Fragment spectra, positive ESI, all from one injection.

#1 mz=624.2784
624.283	8	C35H38N5O6+ (precursor)
596.290	6
423.203	14
350.155	8
349.153	27
335.155	7
334.155	16
322.164	7
321.159	17
306.160	12
303.150	8
277.138	7
276.134	74
260.111	7
259.107	69
231.114	7	C18H15+
202.086	24	C12H12NO2+
175.087	21
174.092	11
170.060	8	C11H8NO+
159.092	47	C10H11N2+
144.079	20	C10H10N+
133.084	6
132.079	14	C9H10N+
130.063	8	C9H8N+
124.080	5
121.083	8
120.079	100	C8H10N+
[M+H]+ of C35H37N5O6; a weak lead is CC1OC(=O)CCNC(=O)C(Cc2c[nH]c3ccccc23)NC(=O)C(Cc2ccccc2)NC(=O)C1NC(=O)Cc1ccccc1 or something close to it. Confidence 0.52. Elutes at 470 s.
Structure candidates for C35H37N5O6 [M+H]+, most likely first: CC1OC(=O)CCNC(=O)C(Cc2c[nH]c3ccccc23)NC(=O)C(Cc2ccccc2)NC(=O)C1NC(=O)Cc1ccccc1, p=0.38 | CC1OC(=O)CCNC(=O)C(Cc2ccccc2)NC(=O)C(Cc2c[nH]c3ccccc23)NC(=O)C1NC(=O)Cc1ccccc1, p=0.07 | other, p=0.55

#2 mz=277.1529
257.199	6
201.047	17
190.869	4
184.095	7	C9H14NO3+ (loss of C6H7N)
158.000	4
149.107	5	C9H13N2+
149.076	5
148.075	100	C9H10NO+
146.065	5
145.083	15
144.079	54	C10H10N+
136.075	5	C8H10NO+
134.096	8	C9H12N+
133.102	4	C10H13+
132.909	5
130.086	9	C6H12NO2+
130.064	78	C9H8N+
129.101	22	C6H13N2O+
129.079	6
122.095	10	C8H12N+
120.078	20	C8H10N+
119.068	4
118.063	20	C8H8N+
106.063	32	C7H8N+
105.067	12	C3H9N2O2+
103.052	10	C8H7+
102.091	4	C5H12NO+
95.084	5	C7H11+
Best ion formula, uncertain: C15H21N2O3+. Confidence 0.60. Elutes at 431 s.

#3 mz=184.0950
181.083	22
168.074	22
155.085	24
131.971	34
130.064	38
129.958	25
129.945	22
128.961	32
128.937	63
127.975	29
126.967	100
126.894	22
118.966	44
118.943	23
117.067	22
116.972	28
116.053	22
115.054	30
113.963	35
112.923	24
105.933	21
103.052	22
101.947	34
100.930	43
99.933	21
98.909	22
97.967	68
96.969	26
Losses from the precursor: 3 H2O to 130.064. No formula scored well. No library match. Elutes at 465 s.

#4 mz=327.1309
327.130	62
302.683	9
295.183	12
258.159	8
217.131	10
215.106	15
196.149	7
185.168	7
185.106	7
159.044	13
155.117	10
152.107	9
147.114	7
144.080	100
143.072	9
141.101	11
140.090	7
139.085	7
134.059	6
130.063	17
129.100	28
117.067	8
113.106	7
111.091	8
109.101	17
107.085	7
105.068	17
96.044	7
Fragments with one fitting formula: 113.106 C6H13N2+, 111.091 C6H11N2+, 109.101 C8H13+. Ranked ion formulas (unconfirmed): C18H19N2O4+ 0.13. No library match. Elutes at 430 s.

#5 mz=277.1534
155.059	5
149.078	20
148.074	84	C9H10NO+
145.083	16
144.079	83	C10H10N+
131.067	6
130.063	100	C9H8N+
120.079	12	C8H10N+
120.043	11	C7H6NO+
118.066	4
117.069	4	C9H9+
106.063	24	C7H8N+
103.053	6	C8H7+
102.089	5	C5H12NO+
Best ion formula, uncertain: C15H21N2O3+. Confidence 0.60. Elutes at 468 s.

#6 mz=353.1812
353.177	19
335.170	29	C21H23N2O2+ (loss of H2O)
317.159	28	C21H21N2O+ (loss of 2 H2O)
307.177	100	C20H23N2O+ (loss of CH2O2)
271.140	14	C16H19N2O2+ (loss of C5H6O)
250.174	16
244.139	12
239.091	13
200.109	16
199.087	25	C12H11N2O+
198.036	13
193.134	20
176.069	14	C10H10NO2+
171.047	17
170.029	14
157.081	16
154.115	21
151.096	13
146.125	15
144.081	13	C10H10N+
130.067	17
129.101	46	C6H13N2O+
124.992	13
120.079	15	C8H10N+
117.062	13
107.083	15	C8H11+
105.066	14	C3H9N2O2+
104.060	12
C21H25N2O3+; most likely C21H24N2O3 as [M+H]+. No structure assigned. A better scan would help confirm this. Confidence 0.74. Elutes at 442 s.

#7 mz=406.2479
406.247	7	C25H32N3O2+ (precursor)
263.154	5	C18H19N2+
219.157	14
218.154	100	C14H20NO+
144.080	13	C10H10N+
134.095	17	C9H12N+
117.068	21	C9H9+
102.090	6	C5H12NO+
C25H32N3O2+; most likely C25H31N3O2 as [M+H]+. No structure assigned. Confidence 0.82. Elutes at 491 s.

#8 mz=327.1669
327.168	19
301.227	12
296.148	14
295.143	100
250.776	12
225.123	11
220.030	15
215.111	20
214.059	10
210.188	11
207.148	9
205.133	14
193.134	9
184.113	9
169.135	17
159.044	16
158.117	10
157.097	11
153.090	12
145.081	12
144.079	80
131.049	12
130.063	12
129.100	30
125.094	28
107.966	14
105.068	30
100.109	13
Ranked ion formulas (unconfirmed): C19H23N2O3+ 0.20. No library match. Elutes at 448 s.

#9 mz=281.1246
281.124	9	C17H17N2O2+ (precursor)
279.090	10
215.120	6
211.106	7
209.040	7
201.046	18
199.069	5
172.079	8
165.098	7
164.093	37
157.067	5
155.061	7	C10H7N2+
148.073	14	C9H10NO+
146.085	11
146.058	5	C9H8NO+
145.083	100
144.080	99	C10H10N+
143.072	16
130.064	35	C9H8N+
129.102	8
127.052	8	C10H7+
121.083	13
120.079	24	C8H10N+
117.068	10	C9H9+
115.959	5
115.052	10	C9H7+
103.052	9	C8H7+
95.047	7	C6H7O+
Best ion formula, uncertain: C17H17N2O2+. Confidence 0.64. Elutes at 462 s.

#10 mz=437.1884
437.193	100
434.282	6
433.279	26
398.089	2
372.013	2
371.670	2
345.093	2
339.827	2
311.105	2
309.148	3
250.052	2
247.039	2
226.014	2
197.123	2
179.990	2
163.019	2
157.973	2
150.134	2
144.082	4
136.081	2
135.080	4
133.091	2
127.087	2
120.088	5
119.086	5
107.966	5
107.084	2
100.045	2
Best ion formula, uncertain: C24H30NaO6+. This ion alone may not settle the call. Elutes at 506 s.

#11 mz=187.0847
183.114	5
167.072	5
155.058	8	C10H7N2+ (loss of CH4O)
145.084	20
144.079	100	C10H10N+ (loss of HNCO)
143.072	34
142.063	4	C10H8N+ (loss of CH3NO)
132.078	9	C9H10N+ (loss of C2HNO)
130.066	16
129.054	6
128.964	7
128.938	12
127.050	6
126.962	6
124.966	5
121.971	5
118.940	16
117.067	22	C9H9+ (loss of C2H2N2O)
116.971	15
116.054	6
115.051	23	C9H7+ (loss of C2H4N2O)
105.032	5	C7H5O+ (loss of C4H6N2)
102.043	5
101.948	5
100.930	9
98.957	5
97.967	4
95.047	5	C6H7O+ (loss of C5H4N2)
C11H11N2O+; most likely C11H10N2O as [M+H]+. No structure assigned. Confidence 0.89. Elutes at 447 s.
Structure candidates for C11H10N2O [M+H]+, most likely first: 3-(2-isocyanatoethyl)-1H-indole, O=C=NCCc1c[nH]c2ccccc12, p=0.11 | other, p=0.89

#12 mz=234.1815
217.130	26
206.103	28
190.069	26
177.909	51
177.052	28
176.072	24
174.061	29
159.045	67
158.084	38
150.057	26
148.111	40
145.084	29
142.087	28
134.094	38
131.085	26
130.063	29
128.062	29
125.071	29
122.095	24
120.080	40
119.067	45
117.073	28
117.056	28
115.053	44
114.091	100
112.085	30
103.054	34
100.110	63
Fragments with one fitting formula: 100.110 C6H14N+. No formula scored well. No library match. Elutes at 481 s.

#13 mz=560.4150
440.330	6
439.328	24
327.246	17
326.243	100
213.160	24
196.133	8	C11H18NO2+
185.164	14	C10H21N2O+
[M+H]+ of C31H53N5O4; a weak lead is CNC(C(=O)NC(C(=O)N(C)C(C(=O)N(C)C(C(=O)NCCc1ccccc1)C(C)C)C(C)C)C(C)C)C(C)C or something close to it. Likely class: Carboxylic acids and derivatives. Confidence 0.55. Elutes at 439 s.
Structure candidates for C31H53N5O4 [M+H]+, most likely first: CNC(C(=O)NC(C(=O)N(C)C(C(=O)N(C)C(C(=O)NCCc1ccccc1)C(C)C)C(C)C)C(C)C)C(C)C, p=0.55 | CC(C)C(N)C(=O)N(C)C(C(=O)N(C)C(C(=O)N(C)C(C(=O)NCCc1ccccc1)C(C)C)C(C)C)C(C)C (in silico), p=0.04 | other, p=0.41

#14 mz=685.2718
685.274	100	C37H38N6NaO6+ (precursor)
664.294	3
641.249	3
614.238	2
568.232	2
510.209	2
510.174	1
484.196	4
463.217	2
462.216	1
410.147	2
389.170	2
388.165	3
382.151	4
373.168	1
345.169	1
298.116	3
277.138	4
276.134	6
260.111	2
259.107	5
231.111	1
229.155	1
202.086	2	C12H12NO2+
160.094	3
159.092	16	C10H11N2+
132.080	1	C9H10N+
130.063	1
[M+Na]+ of C37H38N6O6; a weak lead is Xenematide A, CC1OC(=O)CCNC(=O)C(Cc2c[nH]c3ccccc23)NC(=O)C(Cc2c[nH]c3ccccc23)NC(=O)C1NC(=O)Cc1ccccc1 or something close to it. This ion alone may not settle the call. Confidence 0.54. Elutes at 477 s.

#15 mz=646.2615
646.263	100	C35H37N5NaO6+ (precursor)
625.288	3
603.243	2
602.238	2
575.226	3
529.219	4
471.199	3
445.184	4
424.210	2
389.144	3
343.144	3
298.116	4
277.137	2
276.132	3
229.156	2
228.144	2
197.129	3
177.113	4
168.107	2
160.093	2
159.092	2
146.093	2
133.084	10
131.088	3
124.080	3
120.079	8	C8H10N+
116.070	3	C5H10NO2+
102.066	2	C3H8N3O+
Best ion formula, uncertain: C35H37N5NaO6+. Confidence 0.70. Elutes at 472 s.
Structure candidates for C35H37N5O6 [M+Na]+, most likely first: CC1OC(=O)CCNC(=O)C(Cc2c[nH]c3ccccc23)NC(=O)C(Cc2ccccc2)NC(=O)C1NC(=O)Cc1ccccc1, p=0.33 | CC1OC(=O)CCNC(=O)C(Cc2ccccc2)NC(=O)C(Cc2c[nH]c3ccccc23)NC(=O)C1NC(=O)Cc1ccccc1, p=0.03 | other, p=0.64

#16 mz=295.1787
295.181	38
282.165	13
232.141	8
230.189	9
227.140	9	C16H19O+ (loss of C3H4N2)
214.130	8
210.126	8	C15H16N+ (loss of C4H7NO)
207.873	8
196.114	12
184.088	9
182.096	13	C13H12N+
174.900	8
171.082	10
170.097	18	C12H12N+
157.084	11
144.079	100	C10H10N+
143.058	8	C9H7N2+
142.095	9
130.064	12	C9H8N+
129.100	12	C6H13N2O+
129.066	8
128.074	7
127.084	7	C6H11N2O+
124.072	8
109.100	8	C8H13+
100.049	9
99.041	10
95.084	13	C7H11+
Best ion formula, uncertain: C19H23N2O+. Confidence 0.72. Elutes at 436 s.
Structure candidates for C19H22N2O [M+H]+, most likely first: Yohimban-17-one, O=C1CCC2CN3CCc4c([nH]c5ccccc45)C3CC2C1, p=0.14 | CC=C1CN2CCc3c([nH]c4ccccc34)C2CC1CC=O, p=0.07 | C=CC1CN2CCc3c([nH]c4ccccc34)C2CC1CC=O, p=0.07 | other, p=0.72

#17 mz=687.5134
468.362	12
467.358	33
355.278	5
354.275	29
255.170	25
241.191	15
196.133	6	C11H18NO2+
143.088	7
142.085	100	C7H12NO2+
114.090	42	C6H12NO+
Best ion formula, uncertain: C38H67N6O5+. Confidence 0.69. Elutes at 488 s.

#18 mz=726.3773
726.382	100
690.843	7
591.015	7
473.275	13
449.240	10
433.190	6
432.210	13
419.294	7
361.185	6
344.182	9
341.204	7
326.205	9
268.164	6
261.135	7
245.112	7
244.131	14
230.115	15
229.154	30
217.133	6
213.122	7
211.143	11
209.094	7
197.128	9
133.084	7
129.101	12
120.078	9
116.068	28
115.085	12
Fragments with one fitting formula: 116.068 C5H10NO2+, 115.085 C5H11N2O+. Ranked ion formulas (unconfirmed): C31H52N9O11+ 0.13. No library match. Elutes at 440 s.

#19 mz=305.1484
184.097	10
160.076	5	C10H10NO+
158.060	11	C10H8NO+
149.077	9
148.075	100	C9H10NO+
131.068	6
130.064	76	C9H8N+
129.100	4	C6H13N2O+
120.080	7	C8H10N+
106.063	9	C7H8N+
103.052	5	C8H7+
Best ion formula, uncertain: C16H21N2O4+. Confidence 0.59. Elutes at 434 s.

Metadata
Organism: Xenorhabdus
Instrument: impact
Preparation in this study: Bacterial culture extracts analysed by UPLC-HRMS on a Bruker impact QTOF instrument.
Title: Xenorhabdus Photorhabdus GoetheUni
